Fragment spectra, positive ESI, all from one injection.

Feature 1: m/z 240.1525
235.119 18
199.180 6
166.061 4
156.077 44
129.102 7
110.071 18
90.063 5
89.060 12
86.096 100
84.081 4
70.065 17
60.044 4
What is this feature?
By mass alone: 110.071 C5H8N3+, 86.096 C5H12N+, 70.065 C4H8N+. Commonly read as 110.071 (histidine immonium), 86.096 (leucine or isoleucine immonium), 70.065 (proline immonium), though other structures fit. No formula scored well. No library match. Observed at 3.1 min. CE 30.

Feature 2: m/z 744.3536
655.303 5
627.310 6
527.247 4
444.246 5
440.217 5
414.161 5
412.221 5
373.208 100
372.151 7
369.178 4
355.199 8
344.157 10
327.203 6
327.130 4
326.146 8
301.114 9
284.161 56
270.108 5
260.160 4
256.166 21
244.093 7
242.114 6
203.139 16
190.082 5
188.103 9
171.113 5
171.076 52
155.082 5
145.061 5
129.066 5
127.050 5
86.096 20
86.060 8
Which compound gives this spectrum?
Best ion formula, uncertain: C30H50N9O13+. Confidence 0.58. Observed at 3.1 min. CE 30.
Peak formulas, by exact mass: 655.303 C27H43N8O11+ (C3H7NO2 lost); 627.310 C26H43N8O10+ (C4H7NO3 lost); 527.247 C22H35N6O9+; 440.217 C24H30N3O5+; 412.221 C19H26N9O2+; 372.151 C14H22N5O7+; 355.199 C17H23N8O+; 327.130 C13H19N4O6+; 301.114 C11H17N4O6+; 284.161 C13H22N3O4+; 270.108 C11H16N3O5+; 260.160 C11H22N3O4+; 256.166 C12H22N3O3+; 244.093 C9H14N3O5+; 242.114 C10H16N3O4+; 203.139 C9H19N2O3+; 190.082 C6H12N3O4+; 188.103 C7H14N3O3+; 171.113 C8H15N2O2+; 171.076 C7H11N2O3+; 155.082 C7H11N2O2+; 145.061 C5H9N2O3+; 129.066 C5H9N2O2+; 127.050 C5H7N2O2+; 86.096 C5H12N+; 86.060 C4H8NO+

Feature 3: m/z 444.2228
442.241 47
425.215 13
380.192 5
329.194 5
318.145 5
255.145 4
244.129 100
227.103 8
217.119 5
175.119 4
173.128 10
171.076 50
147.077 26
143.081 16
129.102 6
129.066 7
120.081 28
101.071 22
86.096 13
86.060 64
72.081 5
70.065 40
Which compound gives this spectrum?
By mass alone: 173.128 C8H17N2O2+, 171.076 C7H11N2O3+, 147.077 C5H11N2O3+, 143.081 C6H11N2O2+, 129.102 C6H13N2O+, 129.066 C5H9N2O2+, 120.081 C8H10N+, 101.071 C4H9N2O+, 86.096 C5H12N+, 86.060 C4H8NO+, 72.081 C4H10N+, 70.065 C4H8N+. Commonly read as 120.081 (phenylalanine immonium), 70.065 (proline immonium), though other structures fit. No formula scored well. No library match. The spectrum may be mixed. Observed at 3.1 min. CE 30.

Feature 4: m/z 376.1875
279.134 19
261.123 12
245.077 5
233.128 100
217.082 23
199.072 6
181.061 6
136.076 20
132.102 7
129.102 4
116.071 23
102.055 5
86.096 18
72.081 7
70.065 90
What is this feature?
[M+H]+ of C19H25N3O5; a weak lead is Pro-Tyr-Pro, O=C(NC(Cc1ccc(O)cc1)C(=O)N1CCCC1C(=O)O)C1CCCN1 or something close to it. Confidence 0.67. Observed at 3.1 min. CE 30.
Possible structures for C19H25N3O5 [M+H]+ (probability): Pro-Tyr-Pro, O=C(NC(Cc1ccc(O)cc1)C(=O)N1CCCC1C(=O)O)C1CCCN1 (0.67); other (0.33)
Peak formulas, by exact mass: 279.134 C14H19N2O4+ (C5H7NO lost); 261.123 C14H17N2O3+ (C5H9NO2 lost); 233.128 C13H17N2O2+ (C6H9NO3 lost); 217.082 C8H13N2O5+ (C11H13N lost); 199.072 C8H11N2O4+ (C11H15NO lost); 181.061 C8H9N2O3+ (C11H17NO2 lost); 136.076 C8H10NO+; 132.102 C6H14NO2+; 129.102 C6H13N2O+; 116.071 C5H10NO2+; 102.055 C4H8NO2+; 86.096 C5H12N+; 72.081 C4H10N+; 70.065 C4H8N+

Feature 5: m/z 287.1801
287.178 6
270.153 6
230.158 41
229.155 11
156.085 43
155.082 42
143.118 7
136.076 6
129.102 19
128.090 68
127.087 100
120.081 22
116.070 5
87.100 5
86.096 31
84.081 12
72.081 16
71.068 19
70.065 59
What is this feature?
Likely formula C13H23N3O4 ([M+H]+, ion C13H24N3O4+). What was isolated is the M+1 isotope of that ion. Confidence 0.92. Observed at 3.1 min. CE 30.

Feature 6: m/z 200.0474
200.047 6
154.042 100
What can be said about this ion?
[M+H]+ of C9H10ClNO2; best candidate, uncertain: Fenclonine, NC(Cc1ccc(Cl)cc1)C(=O)O. Likely class: Carboxylic acids and derivatives. Confidence 0.55. Observed at 3.1 min. CE 30.
Possible structures for C9H10ClNO2 [M+H]+ (probability): Fenclonine, NC(Cc1ccc(Cl)cc1)C(=O)O (0.55); 2-Chloro-phenylalanine, NC(Cc1ccccc1Cl)C(=O)O (0.14); 3-chloro-phenylalanine, NC(Cc1cccc(Cl)c1)C(=O)O (0.09); other (0.22)
Peak formulas, by exact mass: 200.047 C9H11ClNO2+ (precursor); 154.042 C8H9ClN+ (CH2O2 lost)

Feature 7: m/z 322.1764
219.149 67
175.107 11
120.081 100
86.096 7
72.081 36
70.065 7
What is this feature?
Likely Phe-Val-Gly, CC(C)C(NC(=O)C(N)Cc1ccccc1)C(=O)NCC(=O)O or a close isomer (C16H23N3O4, [M+H]+). Confidence 0.72. Observed at 3.2 min. CE 30.
Possible structures for C16H23N3O4 [M+H]+ (probability): Phe-Val-Gly, CC(C)C(NC(=O)C(N)Cc1ccccc1)C(=O)NCC(=O)O (0.72); other (0.28)
Peak formulas, by exact mass: 219.149 C13H19N2O+ (C3H5NO3 lost); 175.107 C7H15N2O3+ (C9H9NO lost); 120.081 C8H10N+; 86.096 C5H12N+; 72.081 C4H10N+; 70.065 C4H8N+

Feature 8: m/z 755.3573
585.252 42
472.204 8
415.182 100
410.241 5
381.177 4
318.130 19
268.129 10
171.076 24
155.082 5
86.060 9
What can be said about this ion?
Best ion formula, uncertain: C32H51N8O13+. Confidence 0.68. Observed at 3.2 min. CE 30.
Peak formulas, by exact mass: 585.252 C24H37N6O11+ (C8H14N2O2 lost); 472.204 C19H30N5O9+; 415.182 C17H27N4O8+; 381.177 C17H25N4O6+; 318.130 C12H20N3O7+; 171.076 C7H11N2O3+; 155.082 C7H11N2O2+; 86.060 C4H8NO+

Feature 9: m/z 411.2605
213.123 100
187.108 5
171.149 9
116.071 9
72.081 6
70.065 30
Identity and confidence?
Likely CC(C)C(N)C(=O)NC(C(=O)N1CCCC1C(=O)N1CCCC1C(=O)O)C(C)C or a close isomer (C20H34N4O5, [M+H]+). Likely class: Polypeptides. Confidence 0.75. Observed at 3.2 min. CE 30.
Possible structures for C20H34N4O5 [M+H]+ (probability): CC(C)C(N)C(=O)NC(C(=O)N1CCCC1C(=O)N1CCCC1C(=O)O)C(C)C (0.75); other (0.25)
Peak formulas, by exact mass: 213.123 C10H17N2O3+ (C10H18N2O2 lost); 187.108 C8H15N2O3+; 171.149 C9H19N2O+; 116.071 C5H10NO2+; 72.081 C4H10N+; 70.065 C4H8N+

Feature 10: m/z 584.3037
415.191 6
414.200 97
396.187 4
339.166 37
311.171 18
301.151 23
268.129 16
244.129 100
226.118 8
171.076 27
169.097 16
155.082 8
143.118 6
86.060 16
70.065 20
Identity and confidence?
Best ion formula, uncertain: C25H42N7O9+. Confidence 0.64. Observed at 3.2 min. CE 30.
Peak formulas, by exact mass: 414.200 C19H30N2O8+•; 396.187 C17H26N5O6+ (C8H16N2O3 lost); 339.166 C15H23N4O5+; 311.171 C14H23N4O4+; 301.151 C12H21N4O5+; 244.129 C10H18N3O4+; 226.118 C10H16N3O3+; 171.076 C7H11N2O3+; 169.097 C8H13N2O2+; 155.082 C7H11N2O2+; 143.118 C7H15N2O+; 86.060 C4H8NO+; 70.065 C4H8N+

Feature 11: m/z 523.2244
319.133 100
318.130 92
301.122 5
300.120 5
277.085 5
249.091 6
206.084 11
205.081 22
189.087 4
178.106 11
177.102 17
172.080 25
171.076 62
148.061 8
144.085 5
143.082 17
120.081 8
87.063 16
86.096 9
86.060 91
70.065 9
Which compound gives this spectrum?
Likely formula C23H31N5O9 ([M+H]+, ion C23H32N5O9+). Likely class: Carboxylic acids and derivatives. What was isolated is the M+1 isotope of that ion. Confidence 0.88. Observed at 3.2 min. CE 30.

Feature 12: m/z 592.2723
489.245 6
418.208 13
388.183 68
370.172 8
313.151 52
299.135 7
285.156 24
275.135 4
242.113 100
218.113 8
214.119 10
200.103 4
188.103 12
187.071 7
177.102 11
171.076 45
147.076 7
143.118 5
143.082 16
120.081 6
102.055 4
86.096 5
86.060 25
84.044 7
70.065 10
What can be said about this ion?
Likely formula C26H37N7O9 ([M+H]+, ion C26H38N7O9+). Confidence 0.81. Observed at 3.2 min. CE 30.
Possible structures for C26H37N7O9 [M+H]+ (probability): CC(NC(=O)CNC(=O)C1CC(O)CN1C(=O)C(Cc1ccccc1)NC(=O)CN)C(=O)NC(C)C(=O)NCC(=O)O (in silico) (0.15); other (0.85)
Peak formulas, by exact mass: 489.245 C23H33N6O6+ (C3H5NO3 lost); 418.208 C20H28N5O5+ (C6H10N2O4 lost); 388.183 C15H26N5O7+; 370.172 C15H24N5O6+; 313.151 C13H21N4O5+; 299.135 C12H19N4O5+; 285.156 C12H21N4O4+; 275.135 C10H19N4O5+; 242.113 C10H16N3O4+; 218.113 C8H16N3O4+; 214.119 C9H16N3O3+; 200.103 C8H14N3O3+; 188.103 C7H14N3O3+; 187.071 C7H11N2O4+; 177.102 C10H13N2O+; 171.076 C7H11N2O3+; 147.076 C5H11N2O3+; 143.118 C7H15N2O+; 143.082 C6H11N2O2+; 120.081 C8H10N+; 102.055 C4H8NO2+; 86.096 C5H12N+; 86.060 C4H8NO+; 84.044 C4H6NO+; 70.065 C4H8N+

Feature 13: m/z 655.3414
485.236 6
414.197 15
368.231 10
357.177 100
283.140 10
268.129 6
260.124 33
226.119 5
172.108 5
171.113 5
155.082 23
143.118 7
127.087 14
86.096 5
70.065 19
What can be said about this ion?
Best ion formula, uncertain: C28H47N8O10+. Confidence 0.58. Observed at 3.2 min. CE 30.
Peak formulas, by exact mass: 485.236 C20H33N6O8+ (C8H14N2O2 lost); 357.177 C15H25N4O6+; 283.140 C12H19N4O4+; 268.129 C12H18N3O4+; 260.124 C10H18N3O5+; 226.119 C10H16N3O3+; 172.108 C7H14N3O2+; 171.113 C8H15N2O2+; 155.082 C7H11N2O2+; 143.118 C7H15N2O+; 127.087 C6H11N2O+; 86.096 C5H12N+; 70.065 C4H8N+

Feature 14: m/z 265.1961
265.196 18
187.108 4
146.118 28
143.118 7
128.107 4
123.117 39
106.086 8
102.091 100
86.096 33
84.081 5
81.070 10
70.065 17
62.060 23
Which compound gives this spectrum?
By mass alone: 146.118 C7H16NO2+, 106.086 C4H12NO2+, 102.091 C5H12NO+, 86.096 C5H12N+, 81.070 C6H9+, 62.060 C2H8NO+. Commonly read as 86.096 (leucine or isoleucine immonium), though other structures fit. No formula scored well. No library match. Observed at 3.2 min. CE 30.

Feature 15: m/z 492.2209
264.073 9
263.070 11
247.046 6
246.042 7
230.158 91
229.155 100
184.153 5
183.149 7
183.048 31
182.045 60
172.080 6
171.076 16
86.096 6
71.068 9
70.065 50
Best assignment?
By mass alone: 171.076 C7H11N2O3+, 86.096 C5H12N+, 70.065 C4H8N+. Commonly read as 70.065 (proline immonium), though other structures fit. No formula scored well. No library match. Observed at 3.2 min. CE 30.

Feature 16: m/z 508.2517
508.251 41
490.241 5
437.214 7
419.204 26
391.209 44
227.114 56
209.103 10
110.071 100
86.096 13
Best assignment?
Likely formula C22H33N7O7 ([M+H]+, ion C22H34N7O7+). Confidence 0.88. Observed at 3.2 min. CE 30.
Possible structures for C22H33N7O7 [M+H]+ (probability): CC(C)CC(NC(=O)CNC(=O)C1CCC(=O)N1)C(=O)NC(Cc1cnc[nH]1)C(=O)NC(C)C(=O)O (in silico) (0.12); CCC(C)C(NC(=O)CNC(=O)C1CCC(=O)N1)C(=O)NC(Cc1cnc[nH]1)C(=O)NC(C)C(=O)O (in silico) (0.07); other (0.81)
Peak formulas, by exact mass: 508.251 C22H34N7O7+ (precursor); 490.241 C22H32N7O6+ (H2O lost); 437.214 C19H29N6O6+ (C3H5NO lost); 419.204 C19H27N6O5+ (C3H7NO2 lost); 391.209 C18H27N6O4+ (C4H7NO3 lost); 227.114 C9H15N4O3+; 209.103 C9H13N4O2+; 110.071 C5H8N3+; 86.096 C5H12N+

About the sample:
Source: Lacticaseibacillus casei
Instrument: Thermo Orbitrap Exploris 120
Material: bacterial cells
Time: 2 hours
Medium: MRS
Method: positive ion mode, reversed phase
Dose: 1.5 mM
Treatment: hydrogen peroxide oxidative stress
Genotype: evolved strain
Dataset: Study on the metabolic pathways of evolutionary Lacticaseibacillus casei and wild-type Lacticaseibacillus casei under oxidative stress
